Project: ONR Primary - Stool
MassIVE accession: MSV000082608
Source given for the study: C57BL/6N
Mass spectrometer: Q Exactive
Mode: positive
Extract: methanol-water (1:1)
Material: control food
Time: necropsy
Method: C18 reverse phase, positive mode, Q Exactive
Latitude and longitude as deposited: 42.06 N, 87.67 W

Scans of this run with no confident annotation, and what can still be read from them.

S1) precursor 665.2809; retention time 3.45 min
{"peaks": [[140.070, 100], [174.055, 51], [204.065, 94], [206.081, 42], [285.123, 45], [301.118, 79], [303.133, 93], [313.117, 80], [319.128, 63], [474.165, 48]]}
Likely formula C34H40N4O10 ([M+H]+, ion C34H41N4O10+).
Assigned peaks: 474.165 C26H24N3O6+; 319.128 C16H19N2O5+; 313.117 C17H17N2O4+; 303.133 C16H19N2O4+; 301.118 C16H17N2O4+; 285.123 C16H17N2O3+; 206.081 C11H12NO3+; 204.065 C11H10NO3+; 174.055 C10H8NO2+; 140.070 C7H10NO2+

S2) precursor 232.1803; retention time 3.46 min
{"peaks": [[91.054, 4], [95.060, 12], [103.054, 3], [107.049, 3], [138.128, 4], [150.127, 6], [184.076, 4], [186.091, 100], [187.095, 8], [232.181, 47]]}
Tentative composition C14H22N3+. The call may need more than this one scan. Much of the strong signal is not assigned to this ion.

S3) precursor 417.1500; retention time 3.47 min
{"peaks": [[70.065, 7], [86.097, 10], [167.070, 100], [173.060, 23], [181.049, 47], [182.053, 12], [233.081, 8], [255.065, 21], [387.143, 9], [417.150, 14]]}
Ranked ion formulas (unconfirmed): C17H25N2O10+ (score 0.84, explains 92%). The first would be C17H24N2O10 as [M+H]+. Assuming C17H25N2O10+: peaks explained: 255.065 C15H11O4+, 233.081 C13H13O4+, 181.049 C9H9O4+, 173.060 C11H9O2+, 167.070 C9H11O3+, 86.097 C5H12N+, 70.065 C4H8N+.

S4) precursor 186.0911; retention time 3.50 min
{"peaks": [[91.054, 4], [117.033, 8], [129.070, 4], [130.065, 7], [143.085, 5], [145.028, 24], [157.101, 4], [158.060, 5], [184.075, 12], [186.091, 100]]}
Mass differences fit C2H4 to 158.060, HNCO to 143.085. By mass alone: 143.085 C11H11+, 130.065 C9H8N+, 129.070 C10H9+, 91.054 C7H7+.

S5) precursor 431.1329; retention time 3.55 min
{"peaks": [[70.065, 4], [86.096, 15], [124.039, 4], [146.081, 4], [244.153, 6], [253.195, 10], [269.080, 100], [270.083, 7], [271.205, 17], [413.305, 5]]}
Mass differences fit C6H10O5 to 269.080. By mass alone: 86.096 C5H12N+.

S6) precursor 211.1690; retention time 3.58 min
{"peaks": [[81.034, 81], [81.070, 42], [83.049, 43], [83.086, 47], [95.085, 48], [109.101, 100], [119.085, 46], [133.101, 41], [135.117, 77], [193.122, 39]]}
By mass alone: 135.117 C10H15+, 109.101 C8H13+, 95.085 C7H11+, 83.086 C6H11+, 83.049 C5H7O+, 81.070 C6H9+, 81.034 C5H5O+.

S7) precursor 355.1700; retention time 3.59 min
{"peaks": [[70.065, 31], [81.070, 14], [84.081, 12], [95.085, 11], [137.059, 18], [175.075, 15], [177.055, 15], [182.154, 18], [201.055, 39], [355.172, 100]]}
By mass alone: 95.085 C7H11+, 84.081 C5H10N+, 81.070 C6H9+, 70.065 C4H8N+.

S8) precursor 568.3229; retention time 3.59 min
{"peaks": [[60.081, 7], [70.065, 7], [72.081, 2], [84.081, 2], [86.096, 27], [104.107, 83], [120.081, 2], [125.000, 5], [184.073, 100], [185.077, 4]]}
Tentatively the lipid PC 18:1;O2 (C26H50NO10P, [M+H]+).
Assigned peaks: 184.073 C5H15NO4P+; 125.000 C2H6O4P+; 104.107 C5H14NO+; 86.096 C5H12N+; 70.065 C4H8N+; 60.081 C3H10N+

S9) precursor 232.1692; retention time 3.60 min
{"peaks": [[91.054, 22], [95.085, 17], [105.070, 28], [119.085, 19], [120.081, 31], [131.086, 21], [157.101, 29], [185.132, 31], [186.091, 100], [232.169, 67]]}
Tentative composition C15H22NO+.
Assigned peaks: 232.169 C15H22NO+ (precursor); 185.132 C14H17+ (CH5NO lost); 157.101 C12H13+ (C3H9NO lost); 131.086 C10H11+; 120.081 C8H10N+; 119.085 C9H11+; 105.070 C8H9+; 95.085 C7H11+; 91.054 C7H7+

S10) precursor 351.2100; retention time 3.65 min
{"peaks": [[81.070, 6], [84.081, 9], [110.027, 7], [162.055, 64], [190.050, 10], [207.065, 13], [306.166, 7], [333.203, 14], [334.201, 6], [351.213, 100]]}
By mass alone: 84.081 C5H10N+, 81.070 C6H9+. Ranked ion formulas (unconfirmed): C19H31N2O2S+ (score 0.08, explains 65%).

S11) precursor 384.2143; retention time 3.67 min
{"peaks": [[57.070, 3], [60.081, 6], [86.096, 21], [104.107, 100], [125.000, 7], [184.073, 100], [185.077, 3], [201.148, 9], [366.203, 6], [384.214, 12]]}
Tentatively the lipid LPC 8:0 (C16H34NO7P, [M+H]+).
Assigned peaks: 384.214 C16H35NO7P+ (precursor); 366.203 C16H33NO6P+ (H2O lost); 201.148 C11H21O3+; 184.073 C5H15NO4P+; 125.000 C2H6O4P+; 104.107 C5H14NO+; 86.096 C5H12N+; 60.081 C3H10N+

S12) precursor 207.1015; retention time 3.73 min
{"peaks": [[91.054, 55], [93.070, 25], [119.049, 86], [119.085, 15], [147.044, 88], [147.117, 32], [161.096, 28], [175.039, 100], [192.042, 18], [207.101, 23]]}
Ion formula C12H15O3+; adduct and structure open.
Assigned peaks: 207.101 C12H15O3+ (precursor); 161.096 C11H13O+ (CH2O2 lost); 147.044 C9H7O2+ (C3H8O lost); 119.085 C9H11+ (C3H4O3 lost); 119.049 C8H7O+ (C4H8O2 lost); 93.070 C7H9+; 91.054 C7H7+

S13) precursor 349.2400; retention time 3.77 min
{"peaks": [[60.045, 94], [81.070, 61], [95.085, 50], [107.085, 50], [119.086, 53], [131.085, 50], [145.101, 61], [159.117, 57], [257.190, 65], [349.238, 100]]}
By mass alone: 159.117 C12H15+, 145.101 C11H13+, 131.085 C10H11+, 119.086 C9H11+, 107.085 C8H11+, 95.085 C7H11+, 81.070 C6H9+, 60.045 C2H6NO+.

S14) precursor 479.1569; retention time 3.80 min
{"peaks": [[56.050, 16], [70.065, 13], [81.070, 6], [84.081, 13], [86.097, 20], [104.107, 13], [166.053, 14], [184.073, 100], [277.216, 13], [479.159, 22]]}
By mass alone: 104.107 C5H14NO+, 86.097 C5H12N+, 84.081 C5H10N+, 81.070 C6H9+, 70.065 C4H8N+, 56.050 C3H6N+.

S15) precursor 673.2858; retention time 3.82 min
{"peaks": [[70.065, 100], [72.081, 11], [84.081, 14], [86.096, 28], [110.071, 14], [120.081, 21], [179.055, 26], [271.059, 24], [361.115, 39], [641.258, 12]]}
By mass alone: 120.081 C8H10N+, 110.071 C5H8N3+, 86.096 C5H12N+, 84.081 C5H10N+, 72.081 C4H10N+, 70.065 C4H8N+.

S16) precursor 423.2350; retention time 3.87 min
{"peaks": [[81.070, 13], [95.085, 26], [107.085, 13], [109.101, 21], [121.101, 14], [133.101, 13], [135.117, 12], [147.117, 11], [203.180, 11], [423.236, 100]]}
By mass alone: 147.117 C11H15+, 135.117 C10H15+, 133.101 C10H13+, 121.101 C9H13+, 109.101 C8H13+, 107.085 C8H11+, 95.085 C7H11+, 81.070 C6H9+.

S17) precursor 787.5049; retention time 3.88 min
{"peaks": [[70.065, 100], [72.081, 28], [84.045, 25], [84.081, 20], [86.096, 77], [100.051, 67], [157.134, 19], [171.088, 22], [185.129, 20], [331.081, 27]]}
By mass alone: 157.134 C8H17N2O+, 100.051 C3H6N3O+, 86.096 C5H12N+, 84.081 C5H10N+, 84.045 C4H6NO+, 72.081 C4H10N+, 70.065 C4H8N+.

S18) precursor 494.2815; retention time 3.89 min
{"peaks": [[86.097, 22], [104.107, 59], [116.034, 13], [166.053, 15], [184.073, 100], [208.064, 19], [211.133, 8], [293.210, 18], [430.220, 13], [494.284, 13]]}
By mass alone: 116.034 C4H6NO3+, 104.107 C5H14NO+, 86.097 C5H12N+.

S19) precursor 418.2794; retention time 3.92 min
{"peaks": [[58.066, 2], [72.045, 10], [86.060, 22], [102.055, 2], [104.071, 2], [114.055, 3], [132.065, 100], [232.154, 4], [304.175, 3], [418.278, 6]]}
Tentative composition C21H40NO7+. A better scan would help confirm this.
Assigned peaks: 418.278 C21H40NO7+ (precursor); 132.065 C5H10NO3+; 86.060 C4H8NO+; 72.045 C3H6NO+

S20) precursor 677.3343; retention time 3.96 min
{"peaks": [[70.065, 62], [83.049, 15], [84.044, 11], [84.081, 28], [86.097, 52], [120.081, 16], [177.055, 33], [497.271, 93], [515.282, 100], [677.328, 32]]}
Mass differences fit C6H10O5 to 515.282, C6H12O6 to 497.271. By mass alone: 120.081 C8H10N+, 86.097 C5H12N+, 84.081 C5H10N+, 84.044 C4H6NO+, 83.049 C5H7O+, 70.065 C4H8N+.

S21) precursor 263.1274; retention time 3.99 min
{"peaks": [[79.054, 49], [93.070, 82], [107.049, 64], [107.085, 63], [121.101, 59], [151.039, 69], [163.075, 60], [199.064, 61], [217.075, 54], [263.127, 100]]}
By mass alone: 121.101 C9H13+, 107.085 C8H11+, 107.049 C7H7O+, 93.070 C7H9+, 79.054 C6H7+.

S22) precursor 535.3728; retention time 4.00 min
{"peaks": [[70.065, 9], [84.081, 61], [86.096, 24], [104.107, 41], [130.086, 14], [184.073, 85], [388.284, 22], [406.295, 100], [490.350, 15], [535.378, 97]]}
Mass differences fit CH3NO to 490.350. By mass alone: 130.086 C6H12NO2+, 104.107 C5H14NO+, 86.096 C5H12N+, 84.081 C5H10N+, 70.065 C4H8N+.

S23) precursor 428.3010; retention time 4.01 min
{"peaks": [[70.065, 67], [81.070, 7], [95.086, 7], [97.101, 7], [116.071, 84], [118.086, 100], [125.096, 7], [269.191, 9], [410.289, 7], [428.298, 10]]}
Tentative composition C23H42NO6+. A better scan would help confirm this.
Assigned peaks: 428.298 C23H42NO6+ (precursor); 410.289 C23H40NO5+ (H2O lost); 125.096 C8H13O+; 118.086 C5H12NO2+; 116.071 C5H10NO2+; 97.101 C7H13+; 95.086 C7H11+; 81.070 C6H9+; 70.065 C4H8N+

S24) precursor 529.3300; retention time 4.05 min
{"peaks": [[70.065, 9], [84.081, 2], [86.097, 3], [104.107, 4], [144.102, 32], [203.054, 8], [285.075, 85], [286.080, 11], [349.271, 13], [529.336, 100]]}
By mass alone: 144.102 C7H14NO2+, 70.065 C4H8N+.

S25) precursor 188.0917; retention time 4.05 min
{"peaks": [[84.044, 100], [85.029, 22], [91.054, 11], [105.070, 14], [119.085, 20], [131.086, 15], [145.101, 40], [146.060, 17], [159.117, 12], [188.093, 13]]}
Tentative composition C8H14NO4+.
Ranked candidates for C8H15NO5 [M+H-H2O]+: 2-(Acetylamino)-2,6-Dideoxy-Alpha-Galactopyranose, CC(=O)NC1C(O)OC(C)C(O)C1O: 0.14; none of these: 0.86
Assigned peaks: 188.093 C8H14NO4+ (precursor); 91.054 C7H7+ (CH7NO4 lost); 85.029 C4H5O2+; 84.044 C4H6NO+

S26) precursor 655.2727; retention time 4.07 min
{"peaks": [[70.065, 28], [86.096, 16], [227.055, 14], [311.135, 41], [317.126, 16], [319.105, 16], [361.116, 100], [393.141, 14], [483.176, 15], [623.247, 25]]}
Tentative composition C34H40N4NaO8+.
Ranked candidates for C34H40N4O8 [M+Na]+: C=CC1=C(C)C(Cc2[nH]c(C3c4[nH]c(CC5NC(=O)C(C)=C5CCO)c(C)c4C(=O)C3C(=O)OC)c(CCC(=O)O)c2C)NC1=O: 0.44; none of these: 0.56
Assigned peaks: 623.247 C33H36N4NaO7+ (CH4O lost); 483.176 C25H27N2O8+; 361.116 C19H18N2NaO4+; 317.126 C18H18N2NaO2+; 311.135 C13H19N4O5+; 227.055 C10H11O6+; 86.096 C5H12N+; 70.065 C4H8N+

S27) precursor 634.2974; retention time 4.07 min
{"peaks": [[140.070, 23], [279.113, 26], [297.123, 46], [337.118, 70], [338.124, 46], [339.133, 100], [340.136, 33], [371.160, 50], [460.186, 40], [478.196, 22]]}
By mass alone: 140.070 C7H10NO2+.

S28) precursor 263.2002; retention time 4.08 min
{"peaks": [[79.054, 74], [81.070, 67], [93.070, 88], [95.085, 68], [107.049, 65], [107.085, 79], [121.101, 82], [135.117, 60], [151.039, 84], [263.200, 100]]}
By mass alone: 135.117 C10H15+, 121.101 C9H13+, 107.085 C8H11+, 107.049 C7H7O+, 95.085 C7H11+, 93.070 C7H9+, 81.070 C6H9+, 79.054 C6H7+.

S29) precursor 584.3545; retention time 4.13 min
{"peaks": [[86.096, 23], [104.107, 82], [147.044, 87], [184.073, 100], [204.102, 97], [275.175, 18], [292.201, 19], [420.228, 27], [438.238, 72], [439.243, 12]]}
By mass alone: 104.107 C5H14NO+, 86.096 C5H12N+.

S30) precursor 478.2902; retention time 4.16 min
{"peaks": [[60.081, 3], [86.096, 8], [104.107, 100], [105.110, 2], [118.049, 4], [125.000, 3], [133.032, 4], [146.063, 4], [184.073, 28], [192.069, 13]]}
Likely formula C23H44NO7P ([M+H]+, ion C23H45NO7P+). Likely class: Glycerophospholipids.
Assigned peaks: 184.073 C5H15NO4P+; 118.049 C4H8NO3+; 104.107 C5H14NO+; 86.096 C5H12N+

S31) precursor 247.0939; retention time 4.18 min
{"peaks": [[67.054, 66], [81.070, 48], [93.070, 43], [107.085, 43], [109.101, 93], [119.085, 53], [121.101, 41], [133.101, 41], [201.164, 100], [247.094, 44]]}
Tentative composition C12H16NaO4+. The call may need more than this one scan.
Assigned peaks: 247.094 C12H16NaO4+ (precursor); 133.101 C10H13+; 121.101 C9H13+; 119.085 C9H11+; 109.101 C8H13+; 107.085 C8H11+; 93.070 C7H9+; 81.070 C6H9+; 67.054 C5H7+

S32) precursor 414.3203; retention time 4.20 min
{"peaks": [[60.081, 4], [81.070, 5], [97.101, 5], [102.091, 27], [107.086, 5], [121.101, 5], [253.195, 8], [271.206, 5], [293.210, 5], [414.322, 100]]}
Ranked ion formulas (unconfirmed): C23H44NO5+ (score 0.54, explains 79%). Assuming C23H44NO5+: main product ions: 121.101 C9H13+, 107.086 C8H11+, 102.091 C5H12NO+, 97.101 C7H13+, 81.070 C6H9+, 60.081 C3H10N+.

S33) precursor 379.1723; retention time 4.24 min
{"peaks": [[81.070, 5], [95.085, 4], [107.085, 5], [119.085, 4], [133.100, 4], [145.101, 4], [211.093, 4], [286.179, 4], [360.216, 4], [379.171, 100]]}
By mass alone: 145.101 C11H13+, 119.085 C9H11+, 107.085 C8H11+, 95.085 C7H11+, 81.070 C6H9+.

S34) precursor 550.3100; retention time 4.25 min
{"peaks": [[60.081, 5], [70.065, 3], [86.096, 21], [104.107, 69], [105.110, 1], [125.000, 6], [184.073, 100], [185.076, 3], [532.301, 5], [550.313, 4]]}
By mass alone: 104.107 C5H14NO+, 86.096 C5H12N+.
